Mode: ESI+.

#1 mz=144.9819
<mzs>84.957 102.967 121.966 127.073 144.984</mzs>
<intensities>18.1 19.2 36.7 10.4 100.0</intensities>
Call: Best ion formula, uncertain: C5H2N2NaS+. This scan alone may not settle the call. RT = 50 s

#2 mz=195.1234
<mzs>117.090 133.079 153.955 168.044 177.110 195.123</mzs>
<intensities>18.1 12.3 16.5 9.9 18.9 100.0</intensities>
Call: Best ion formula, uncertain: C8H19O5+. This scan alone may not settle the call. RT = 55 s

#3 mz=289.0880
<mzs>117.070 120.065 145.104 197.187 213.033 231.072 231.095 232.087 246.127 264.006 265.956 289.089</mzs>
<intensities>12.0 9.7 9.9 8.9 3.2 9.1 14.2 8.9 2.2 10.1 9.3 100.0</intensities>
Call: Small ions: 120.065 C4H10NO3+, 117.070 C9H9+. No formula scored well. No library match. RT = 110 s

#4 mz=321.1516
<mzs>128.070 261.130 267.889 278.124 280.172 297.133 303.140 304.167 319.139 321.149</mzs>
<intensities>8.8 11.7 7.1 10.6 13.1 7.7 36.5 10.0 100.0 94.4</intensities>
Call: Losses from the precursor: C2H4O2 to 261.130. Formula candidates: C18H25O3S+, score 0.27. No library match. RT = 119 s

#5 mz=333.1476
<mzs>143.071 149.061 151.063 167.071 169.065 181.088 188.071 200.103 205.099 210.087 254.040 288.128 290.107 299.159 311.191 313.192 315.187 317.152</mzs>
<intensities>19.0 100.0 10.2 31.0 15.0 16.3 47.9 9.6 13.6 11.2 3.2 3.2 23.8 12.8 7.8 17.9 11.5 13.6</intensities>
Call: Formula candidates: C14H25N2O5S+, score 0.15. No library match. RT = 135 s

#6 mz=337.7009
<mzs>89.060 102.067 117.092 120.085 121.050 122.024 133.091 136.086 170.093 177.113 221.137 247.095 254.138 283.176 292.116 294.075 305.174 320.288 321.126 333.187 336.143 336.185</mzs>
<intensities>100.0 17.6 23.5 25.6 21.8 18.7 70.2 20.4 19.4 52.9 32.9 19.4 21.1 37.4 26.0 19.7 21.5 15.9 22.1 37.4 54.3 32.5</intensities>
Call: Small ions: 117.092 C6H13O2+, 89.060 C4H9O2+. No formula scored well. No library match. RT = 182 s

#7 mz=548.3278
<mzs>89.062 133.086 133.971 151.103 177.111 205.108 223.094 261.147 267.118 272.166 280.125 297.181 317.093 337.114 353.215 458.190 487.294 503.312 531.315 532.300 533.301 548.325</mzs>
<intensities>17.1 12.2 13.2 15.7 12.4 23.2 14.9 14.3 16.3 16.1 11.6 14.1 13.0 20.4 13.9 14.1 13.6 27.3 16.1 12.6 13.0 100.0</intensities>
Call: Best ion formula, uncertain: C23H50NO13+. This spectrum alone may not be enough to confirm it. RT = 184 s

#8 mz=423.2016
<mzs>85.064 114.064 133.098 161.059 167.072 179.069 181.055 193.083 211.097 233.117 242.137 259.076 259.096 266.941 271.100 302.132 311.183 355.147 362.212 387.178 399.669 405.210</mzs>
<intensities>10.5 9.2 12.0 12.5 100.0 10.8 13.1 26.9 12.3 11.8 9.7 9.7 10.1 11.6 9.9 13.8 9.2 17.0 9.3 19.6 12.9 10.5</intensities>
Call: Best ion formula, uncertain: C22H31O8+. Much of the strong signal is not assigned to this ion. RT = 188 s

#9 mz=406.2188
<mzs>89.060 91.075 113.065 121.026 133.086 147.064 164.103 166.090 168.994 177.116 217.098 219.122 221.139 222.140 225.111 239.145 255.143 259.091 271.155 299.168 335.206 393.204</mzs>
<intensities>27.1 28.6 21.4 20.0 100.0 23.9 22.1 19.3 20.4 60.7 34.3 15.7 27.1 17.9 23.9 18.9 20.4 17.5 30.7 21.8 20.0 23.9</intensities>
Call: Small ions: 91.075 C4H11O2+, 89.060 C4H9O2+. No formula scored well. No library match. RT = 192 s

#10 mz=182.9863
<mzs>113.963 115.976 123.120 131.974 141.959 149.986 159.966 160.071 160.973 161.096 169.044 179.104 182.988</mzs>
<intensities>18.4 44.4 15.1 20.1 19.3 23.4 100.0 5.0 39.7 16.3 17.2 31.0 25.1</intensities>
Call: Reads as inorganic or metal-containing ion. This scan alone may not settle the call. Confidence 0.56. RT = 213 s

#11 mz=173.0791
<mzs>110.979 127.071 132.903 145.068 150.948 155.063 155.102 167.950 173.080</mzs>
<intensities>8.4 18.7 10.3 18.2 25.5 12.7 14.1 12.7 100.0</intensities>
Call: Best ion formula, uncertain: C8H13O4+. This scan alone may not settle the call. RT = 218 s

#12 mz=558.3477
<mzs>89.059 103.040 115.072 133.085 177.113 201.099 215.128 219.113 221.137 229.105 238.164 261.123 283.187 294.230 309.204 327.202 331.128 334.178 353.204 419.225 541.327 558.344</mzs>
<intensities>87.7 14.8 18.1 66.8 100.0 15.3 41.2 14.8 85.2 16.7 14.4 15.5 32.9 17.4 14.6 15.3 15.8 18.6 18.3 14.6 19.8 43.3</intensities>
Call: C25H52NO12+; most likely C25H48O12 as [M+NH4]+. No structure assigned. This scan alone may not settle the call. Confidence 0.91. RT = 232 s.
Peaks: 89.059 = C4H9O2+; 103.040 = C4H7O3+; 133.085 = C6H13O3+; 177.113 = C8H17O4+; 215.128 = C11H19O4+; 238.164 = C10H24NO5+; 327.202 = C14H31O8+; 541.327 = C25H49O12+ (loss of NH3); 558.344 = C25H52NO12+ (precursor)
Ranked candidates for C25H48O12 [M+NH4]+: 0.13 O=C(O)CCCCCCCC(=O)OCCOCCOCCOCCOCCOCCOCCOCCO (in silico); 0.06 O=C(CCCCCCCC(=O)OCCOCCOCCOCCO)OCCOCCOCCOCCO (in silico); 0.81 none of these

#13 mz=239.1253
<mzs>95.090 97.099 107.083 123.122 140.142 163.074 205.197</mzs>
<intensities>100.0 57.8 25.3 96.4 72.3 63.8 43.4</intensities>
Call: Composition C13H19O4+; not identified further. This scan alone may not settle the call. RT = 234 s

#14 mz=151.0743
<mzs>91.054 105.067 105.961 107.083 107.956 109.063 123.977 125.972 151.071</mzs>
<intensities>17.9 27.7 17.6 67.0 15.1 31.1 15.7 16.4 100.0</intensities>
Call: Losses from the precursor: C2H2O to 109.063, C2H4O2 to 91.054. Small ions: 91.054 C7H7+. No formula scored well. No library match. RT = 237 s

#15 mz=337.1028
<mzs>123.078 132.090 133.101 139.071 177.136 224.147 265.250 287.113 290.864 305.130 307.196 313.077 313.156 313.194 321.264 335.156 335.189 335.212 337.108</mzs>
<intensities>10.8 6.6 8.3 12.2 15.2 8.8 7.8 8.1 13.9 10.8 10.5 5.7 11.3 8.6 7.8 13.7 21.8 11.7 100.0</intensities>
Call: Composition C18H18NaO5+; not identified further. This ion alone may not settle the call. RT = 251 s

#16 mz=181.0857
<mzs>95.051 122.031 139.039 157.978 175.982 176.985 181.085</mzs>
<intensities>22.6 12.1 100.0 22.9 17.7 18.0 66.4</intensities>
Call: [M+H]+ of C10H12O3; best candidate, uncertain: Propylparaben, CCCOC(=O)c1ccc(O)cc1. Confidence 0.53. RT = 252 s.
Peaks: 139.039 = C7H7O3+ (loss of C3H6); 181.085 = C10H13O3+ (precursor)
Ranked candidates for C10H12O3 [M+H]+: 0.53 Propylparaben, CCCOC(=O)c1ccc(O)cc1; 0.05 Isopropylparaben, CC(C)OC(=O)c1ccc(O)cc1; 0.03 4-Propoxybenzoic acid, CCCOc1ccc(C(=O)O)cc1; 0.39 none of these

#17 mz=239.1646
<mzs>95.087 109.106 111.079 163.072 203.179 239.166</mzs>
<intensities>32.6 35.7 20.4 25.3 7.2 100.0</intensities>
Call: Best ion formula, uncertain: C14H23O3+. RT = 253 s

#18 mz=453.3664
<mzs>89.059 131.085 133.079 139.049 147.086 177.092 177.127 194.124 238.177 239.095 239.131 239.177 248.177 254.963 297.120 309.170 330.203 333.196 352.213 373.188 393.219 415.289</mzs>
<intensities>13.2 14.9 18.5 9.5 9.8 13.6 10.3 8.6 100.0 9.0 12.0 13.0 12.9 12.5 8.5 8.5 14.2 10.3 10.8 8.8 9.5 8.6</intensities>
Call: Best ion formula, uncertain: C24H50N2NaO4+. This ion alone may not settle the call. Confidence 0.62. RT = 275 s.
Peaks: 131.085 = C10H11+; 139.049 = C4H8N2NaO2+; 177.092 = C11H13O2+; 238.177 = C12H25NNaO2+

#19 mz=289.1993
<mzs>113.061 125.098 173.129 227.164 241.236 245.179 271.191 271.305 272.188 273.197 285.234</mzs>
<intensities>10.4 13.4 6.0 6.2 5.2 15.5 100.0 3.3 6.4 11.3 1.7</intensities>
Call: Best ion formula, uncertain: C15H29O5+. This ion alone may not settle the call. Confidence 0.51. RT = 278 s.
Peaks: 113.061 = C6H9O2+; 227.164 = C13H23O3+ (loss of C2H6O2); 271.191 = C15H27O4+ (loss of H2O)

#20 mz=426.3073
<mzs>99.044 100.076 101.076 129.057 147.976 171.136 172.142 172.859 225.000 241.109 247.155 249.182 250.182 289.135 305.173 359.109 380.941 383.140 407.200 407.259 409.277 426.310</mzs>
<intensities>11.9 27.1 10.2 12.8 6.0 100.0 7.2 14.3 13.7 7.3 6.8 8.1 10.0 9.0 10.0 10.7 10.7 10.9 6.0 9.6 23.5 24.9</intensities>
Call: Composition C20H44NO8+; not identified further. This scan alone may not settle the call. RT = 298 s

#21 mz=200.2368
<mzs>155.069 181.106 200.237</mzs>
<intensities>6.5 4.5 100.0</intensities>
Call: Composition C13H30N+; not identified further. This scan alone may not settle the call. RT = 306 s

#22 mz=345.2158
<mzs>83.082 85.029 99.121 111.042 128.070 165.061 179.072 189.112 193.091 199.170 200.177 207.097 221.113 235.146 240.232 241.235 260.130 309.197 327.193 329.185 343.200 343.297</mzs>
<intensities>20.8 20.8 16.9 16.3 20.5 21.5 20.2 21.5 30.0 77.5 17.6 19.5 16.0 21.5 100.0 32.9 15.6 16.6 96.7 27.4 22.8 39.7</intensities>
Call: Losses from the precursor: 2 H2O to 309.197. Small ions: 85.029 C4H5O2+. No formula scored well. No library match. RT = 311 s

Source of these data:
Sample origin: Homo sapiens
Instrument: maXis
Preparation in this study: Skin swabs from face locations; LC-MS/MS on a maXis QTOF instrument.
This injection: treatment: Colgate facial cleanser; time: day 14, 84 hours after use; material: facial skin swab
Study: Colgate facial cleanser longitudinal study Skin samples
